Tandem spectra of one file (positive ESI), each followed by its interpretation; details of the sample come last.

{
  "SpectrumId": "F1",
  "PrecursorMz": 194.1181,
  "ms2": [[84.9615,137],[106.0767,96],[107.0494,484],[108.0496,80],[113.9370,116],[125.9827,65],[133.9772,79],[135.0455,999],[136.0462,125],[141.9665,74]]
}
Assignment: Composition C11H16NO2+; not identified further. A better scan would help confirm this. tR 5.7 min.
Chance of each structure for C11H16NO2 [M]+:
(4-carboxyphenyl)methyl-trimethylazanium, C[N+](C)(C)Cc1ccc(C(=O)O)cc1 0.24
none of these 0.76
Fragment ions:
135.0455: C8H7O2+ loss of C3H9N
107.0494: C7H7O+ loss of C4H9NO

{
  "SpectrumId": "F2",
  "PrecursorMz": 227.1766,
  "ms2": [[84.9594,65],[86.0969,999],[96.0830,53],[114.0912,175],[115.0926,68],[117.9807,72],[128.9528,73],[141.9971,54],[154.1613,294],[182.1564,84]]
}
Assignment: Tentative composition C12H23N2O2+. tR 3.2 min.
Chance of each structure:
Leucylleucine, CC(C)CC(N)C(=O)NC(CC(C)C)C(=O)O as [M+H-H2O]+ 0.28
Cyclo(L-leucyl-leucyl), CC(C)CC1NC(=O)C(CC(C)C)NC1=O as [M+H]+ 0.09
none of these 0.63
Fragment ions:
114.0912: C6H12NO+ loss of C6H11NO
86.0969: C5H12N+ loss of C7H11NO2

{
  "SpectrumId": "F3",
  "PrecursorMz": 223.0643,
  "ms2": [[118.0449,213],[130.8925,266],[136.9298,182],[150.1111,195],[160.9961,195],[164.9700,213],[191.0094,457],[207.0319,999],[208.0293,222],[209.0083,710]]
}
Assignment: Tentative composition C9H19S3+. A better scan would help confirm this. Much of the strong signal is not assigned to this ion. tR 4.5 min.

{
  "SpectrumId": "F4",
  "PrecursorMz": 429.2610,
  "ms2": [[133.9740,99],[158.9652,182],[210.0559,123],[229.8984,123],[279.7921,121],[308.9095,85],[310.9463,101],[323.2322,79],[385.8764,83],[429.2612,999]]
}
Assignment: Tentative composition C24H38NaO5+. A better scan would help confirm this. tR 4.4 min.

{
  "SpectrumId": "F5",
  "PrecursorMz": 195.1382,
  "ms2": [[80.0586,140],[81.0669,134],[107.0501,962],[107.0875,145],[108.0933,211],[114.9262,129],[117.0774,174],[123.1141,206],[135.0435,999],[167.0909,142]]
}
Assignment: Tentative composition C12H19O2+. Much of the strong signal is not assigned to this ion. tR 4.1 min.

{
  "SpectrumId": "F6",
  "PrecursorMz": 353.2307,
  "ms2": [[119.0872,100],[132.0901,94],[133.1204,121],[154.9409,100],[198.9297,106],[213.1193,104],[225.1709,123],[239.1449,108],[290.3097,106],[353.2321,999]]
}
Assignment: Tentative composition C20H33O5+. A better scan would help confirm this. tR 4.1 min.

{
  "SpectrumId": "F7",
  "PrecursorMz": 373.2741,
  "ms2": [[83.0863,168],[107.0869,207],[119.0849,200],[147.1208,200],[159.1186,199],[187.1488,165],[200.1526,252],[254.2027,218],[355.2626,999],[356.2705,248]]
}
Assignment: Composition C24H37O3+; not identified further. tR 5.7 min.

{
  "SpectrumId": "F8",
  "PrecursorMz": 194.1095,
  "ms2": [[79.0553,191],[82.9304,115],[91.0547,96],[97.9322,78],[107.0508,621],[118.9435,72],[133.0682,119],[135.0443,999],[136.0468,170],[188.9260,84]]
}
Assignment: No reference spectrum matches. No formula scored well. tR 4.1 min.

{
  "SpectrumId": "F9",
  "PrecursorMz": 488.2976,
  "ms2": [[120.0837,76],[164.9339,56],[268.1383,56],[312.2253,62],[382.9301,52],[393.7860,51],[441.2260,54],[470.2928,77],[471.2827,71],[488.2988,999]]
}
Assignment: Composition C26H43NNaO6+; not identified further. A better scan would help confirm this. tR 4.3 min.

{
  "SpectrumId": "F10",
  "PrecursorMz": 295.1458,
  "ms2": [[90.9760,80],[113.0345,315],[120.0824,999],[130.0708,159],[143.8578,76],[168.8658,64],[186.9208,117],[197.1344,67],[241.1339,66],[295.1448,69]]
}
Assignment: Ion C18H19N2O2+, likely [M+H]+ of C18H18N2O2; structure open. A better scan would help confirm this. tR 3.5 min.
Fragment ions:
295.1448: C18H19N2O2+ (precursor)
241.1339: C15H17N2O+ loss of C3H2O
197.1344: C15H17+ loss of C3H2N2O2
120.0824: C8H10N+ loss of C10H9NO2
113.0345: C4H5N2O2+ loss of C14H14

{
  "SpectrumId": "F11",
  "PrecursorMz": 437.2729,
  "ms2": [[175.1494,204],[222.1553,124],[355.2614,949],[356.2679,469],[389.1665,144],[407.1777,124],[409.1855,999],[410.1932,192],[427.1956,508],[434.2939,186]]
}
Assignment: Tentative composition C25H41O4S+. A better scan would help confirm this. Much of the strong signal is not assigned to this ion. tR 4.9 min.

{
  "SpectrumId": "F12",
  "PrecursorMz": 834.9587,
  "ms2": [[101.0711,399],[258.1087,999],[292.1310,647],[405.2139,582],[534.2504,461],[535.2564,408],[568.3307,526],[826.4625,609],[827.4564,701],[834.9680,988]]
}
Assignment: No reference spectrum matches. No formula scored well. Fragments with one fitting formula: 101.0711 C4H9N2O+. tR 2.9 min.

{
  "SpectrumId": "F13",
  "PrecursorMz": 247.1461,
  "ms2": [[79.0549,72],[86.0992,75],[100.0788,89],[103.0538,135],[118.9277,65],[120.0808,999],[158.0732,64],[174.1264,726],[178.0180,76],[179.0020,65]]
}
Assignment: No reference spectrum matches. No formula scored well. Fragments with one fitting formula: 120.0808 C8H10N+, 79.0549 C6H7+. Commonly read as 120.0808 (phenylalanine immonium), though other structures fit. tR 3.0 min.

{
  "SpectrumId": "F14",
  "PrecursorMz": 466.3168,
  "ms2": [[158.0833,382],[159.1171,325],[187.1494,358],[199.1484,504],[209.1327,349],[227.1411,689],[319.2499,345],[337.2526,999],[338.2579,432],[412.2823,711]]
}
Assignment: [M+H]+ of C26H43NO6, probably glycocholic acid, CC(CCC(=O)NCC(=O)O)C1CCC2C3C(O)CC4CC(O)CCC4(C)C3CC(O)C12C. tR 4.3 min.
Chance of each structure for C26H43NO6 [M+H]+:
glycocholic acid, CC(CCC(=O)NCC(=O)O)C1CCC2C3C(O)CC4CC(O)CCC4(C)C3CC(O)C12C 0.84
none of these 0.16
Fragment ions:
412.2823: C23H40O6+•
337.2526: C24H33O+ loss of C2H11NO5
319.2499: C17H35O5+ loss of C9H9NO
209.1327: C16H17+
199.1484: C15H19+
187.1494: C14H19+
159.1171: C12H15+

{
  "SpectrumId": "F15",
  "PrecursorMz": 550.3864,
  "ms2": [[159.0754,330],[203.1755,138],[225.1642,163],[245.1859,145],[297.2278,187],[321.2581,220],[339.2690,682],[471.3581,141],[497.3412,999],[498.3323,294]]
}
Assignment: Tentatively Citrulline-UDCA, CC(CCC(=O)NC(CCCNC(N)=O)C(=O)O)C1CCC2C3C(O)CC4CC(O)CCC4(C)C3CCC12C or a related isomer (C30H51N3O6, [M+H]+). tR 4.6 min.
Fragment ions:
498.3323: C29H44N3O4+ loss of CH8O2
497.3412: C30H45N2O4+ loss of 2 H2O + NH3
339.2690: C24H35O+
245.1859: C12H25N2O3+
225.1642: C17H21+
203.1755: C10H23N2O2+

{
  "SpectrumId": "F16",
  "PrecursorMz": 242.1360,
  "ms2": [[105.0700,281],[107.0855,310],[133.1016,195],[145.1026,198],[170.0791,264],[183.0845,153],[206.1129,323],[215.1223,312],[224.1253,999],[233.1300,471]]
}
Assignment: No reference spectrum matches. No formula scored well. tR 4.9 min.

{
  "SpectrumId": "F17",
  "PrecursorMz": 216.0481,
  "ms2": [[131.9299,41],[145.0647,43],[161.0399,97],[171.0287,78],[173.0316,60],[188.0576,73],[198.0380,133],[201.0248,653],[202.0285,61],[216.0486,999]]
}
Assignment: Ion C12H10NOS+, likely [M+H]+ of C12H9NOS; structure open. A better scan would help confirm this. tR 4.4 min.
Fragment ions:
216.0486: C12H10NOS+ (precursor)
201.0248: C11H7NOS+•
198.0380: C12H8NS+ loss of H2O
145.0647: C10H9O+ loss of C2HNS

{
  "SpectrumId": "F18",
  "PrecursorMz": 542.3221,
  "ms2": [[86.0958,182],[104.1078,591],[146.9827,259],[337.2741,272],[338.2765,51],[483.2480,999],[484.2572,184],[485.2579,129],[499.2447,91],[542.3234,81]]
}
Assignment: Ion C26H50NNaO7P+, likely [M+Na]+ of C26H50NO7P; structure open. tR 6.0 min.
Fragment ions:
542.3234: C26H50NNaO7P+ (precursor)
483.2480: C23H41NaO7P+ loss of C3H9N
146.9827: C2H5NaO4P+
104.1078: C5H14NO+

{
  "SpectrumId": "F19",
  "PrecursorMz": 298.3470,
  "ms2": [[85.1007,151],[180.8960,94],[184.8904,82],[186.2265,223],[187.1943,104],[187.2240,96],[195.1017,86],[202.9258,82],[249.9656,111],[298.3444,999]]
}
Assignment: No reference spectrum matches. No formula scored well. Fragments with one fitting formula: 85.1007 C6H13+. tR 5.8 min.

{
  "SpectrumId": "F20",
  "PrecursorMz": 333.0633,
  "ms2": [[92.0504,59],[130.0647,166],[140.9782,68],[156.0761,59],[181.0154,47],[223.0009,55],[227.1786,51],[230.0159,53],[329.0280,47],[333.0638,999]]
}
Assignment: Tentative composition C12H14N4NaO4S+. Another ion of the same compound would help confirm this. tR 3.4 min.

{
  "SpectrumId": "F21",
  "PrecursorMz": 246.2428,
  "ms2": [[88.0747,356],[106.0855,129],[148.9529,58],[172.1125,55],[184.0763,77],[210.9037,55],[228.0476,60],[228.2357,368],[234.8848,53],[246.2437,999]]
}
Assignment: Composition C14H32NO2+; not identified further. tR 3.7 min.

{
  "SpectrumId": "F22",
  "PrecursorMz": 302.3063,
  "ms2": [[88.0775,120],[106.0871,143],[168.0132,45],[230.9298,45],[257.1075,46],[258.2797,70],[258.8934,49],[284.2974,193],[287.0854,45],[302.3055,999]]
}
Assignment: Composition C18H40NO2+; not identified further. tR 5.1 min.

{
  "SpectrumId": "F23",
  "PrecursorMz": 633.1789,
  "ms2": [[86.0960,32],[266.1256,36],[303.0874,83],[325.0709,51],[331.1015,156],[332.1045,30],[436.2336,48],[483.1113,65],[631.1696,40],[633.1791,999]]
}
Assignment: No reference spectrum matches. No formula scored well. Fragments with one fitting formula: 86.0960 C5H12N+. Commonly read as 86.0960 (leucine or isoleucine immonium), though other structures fit. tR 2.9 min.

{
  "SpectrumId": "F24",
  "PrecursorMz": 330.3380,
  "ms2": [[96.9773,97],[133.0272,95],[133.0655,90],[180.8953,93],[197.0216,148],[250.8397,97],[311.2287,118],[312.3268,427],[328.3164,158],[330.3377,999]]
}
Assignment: Composition C20H44NO2+; not identified further. A better scan would help confirm this. tR 5.8 min.

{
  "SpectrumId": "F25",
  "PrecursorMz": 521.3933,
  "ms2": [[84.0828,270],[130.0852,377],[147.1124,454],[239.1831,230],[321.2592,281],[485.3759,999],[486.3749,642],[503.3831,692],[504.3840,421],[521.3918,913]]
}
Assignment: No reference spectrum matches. No formula scored well. Precursor loses H2O to 503.3831, 2 H2O to 485.3759. tR 3.9 min.

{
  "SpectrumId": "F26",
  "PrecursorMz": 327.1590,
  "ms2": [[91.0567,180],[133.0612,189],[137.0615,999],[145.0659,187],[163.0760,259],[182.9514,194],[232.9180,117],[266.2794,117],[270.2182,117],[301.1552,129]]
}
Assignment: Composition C20H23O4+; not identified further. Much of the strong signal is not assigned to this ion. tR 3.1 min.

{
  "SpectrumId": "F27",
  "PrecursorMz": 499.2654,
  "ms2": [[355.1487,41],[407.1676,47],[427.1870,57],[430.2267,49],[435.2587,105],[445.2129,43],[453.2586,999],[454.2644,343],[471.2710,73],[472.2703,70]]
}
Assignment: Tentative composition C27H40NaO7+. A better scan would help confirm this. tR 5.0 min.

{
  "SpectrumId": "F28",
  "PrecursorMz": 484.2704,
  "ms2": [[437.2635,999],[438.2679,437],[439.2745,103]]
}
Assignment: Tentative composition C28H38NO6+. Much of the strong signal is not assigned to this ion. tR 6.0 min.

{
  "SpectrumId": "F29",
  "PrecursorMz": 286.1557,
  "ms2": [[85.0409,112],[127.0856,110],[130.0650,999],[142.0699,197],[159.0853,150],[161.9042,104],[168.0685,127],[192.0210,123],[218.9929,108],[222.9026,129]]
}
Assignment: Ion C16H20N3O2+, likely [M+H]+ of C16H19N3O2; structure open. A better scan would help confirm this. tR 3.0 min.
Fragment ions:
168.0685: C11H8N2+•
130.0650: C9H8N+ loss of C7H12N2O2
85.0409: C3H5N2O+

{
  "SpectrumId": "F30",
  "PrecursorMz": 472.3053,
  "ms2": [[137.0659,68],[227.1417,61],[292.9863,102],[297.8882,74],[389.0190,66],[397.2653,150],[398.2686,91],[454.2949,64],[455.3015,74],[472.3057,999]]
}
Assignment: Composition C26H43NNaO5+; not identified further. A better scan would help confirm this. tR 5.1 min.

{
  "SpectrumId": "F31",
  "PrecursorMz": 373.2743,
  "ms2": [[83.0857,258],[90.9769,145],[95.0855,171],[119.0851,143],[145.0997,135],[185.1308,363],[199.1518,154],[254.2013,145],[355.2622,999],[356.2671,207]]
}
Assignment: Composition C24H37O3+; not identified further. tR 4.8 min.

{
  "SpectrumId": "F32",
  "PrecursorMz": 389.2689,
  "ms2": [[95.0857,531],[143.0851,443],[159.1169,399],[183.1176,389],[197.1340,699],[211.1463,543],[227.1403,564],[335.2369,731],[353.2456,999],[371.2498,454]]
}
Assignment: Composition C24H37O4+; not identified further. tR 4.4 min.

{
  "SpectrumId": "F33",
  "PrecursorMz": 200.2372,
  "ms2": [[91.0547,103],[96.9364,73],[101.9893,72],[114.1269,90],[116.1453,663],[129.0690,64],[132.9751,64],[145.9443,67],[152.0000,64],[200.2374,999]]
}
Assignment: Tentative composition C13H30N+. tR 3.8 min.

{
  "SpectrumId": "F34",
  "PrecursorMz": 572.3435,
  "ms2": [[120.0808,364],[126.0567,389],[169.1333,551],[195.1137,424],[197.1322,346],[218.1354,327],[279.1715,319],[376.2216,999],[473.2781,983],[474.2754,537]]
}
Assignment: Tentative composition C30H46N5O6+. tR 3.0 min.
Chance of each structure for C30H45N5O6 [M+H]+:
CC(C)CC(NC(=O)C(Cc1ccccc1)NC(=O)C1CCCN1C(=O)C1CCCN1C(=O)C(N)C(C)C)C(=O)O 0.15
none of these 0.85
Fragment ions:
473.2781: C25H37N4O5+ loss of C5H9NO
376.2216: C15H30N5O6+ loss of C15H16
279.1715: C15H23N2O3+
195.1137: C10H15N2O2+
120.0808: C8H10N+

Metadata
Sample origin: Enterococcus faecium
Instrument: maXis
Preparation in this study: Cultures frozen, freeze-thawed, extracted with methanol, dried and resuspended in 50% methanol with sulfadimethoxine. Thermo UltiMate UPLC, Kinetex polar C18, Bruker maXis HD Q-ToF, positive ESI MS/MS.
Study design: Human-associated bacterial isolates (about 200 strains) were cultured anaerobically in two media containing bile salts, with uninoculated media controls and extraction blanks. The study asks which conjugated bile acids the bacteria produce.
Material: bacterial culture
Extract: methanol
Strain: Enterococcus faecium TX0133a04
Medium: fecal culture medium with bile salts
Method: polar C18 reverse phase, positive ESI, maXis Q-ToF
Time: 72 h anaerobic incubation
Dataset: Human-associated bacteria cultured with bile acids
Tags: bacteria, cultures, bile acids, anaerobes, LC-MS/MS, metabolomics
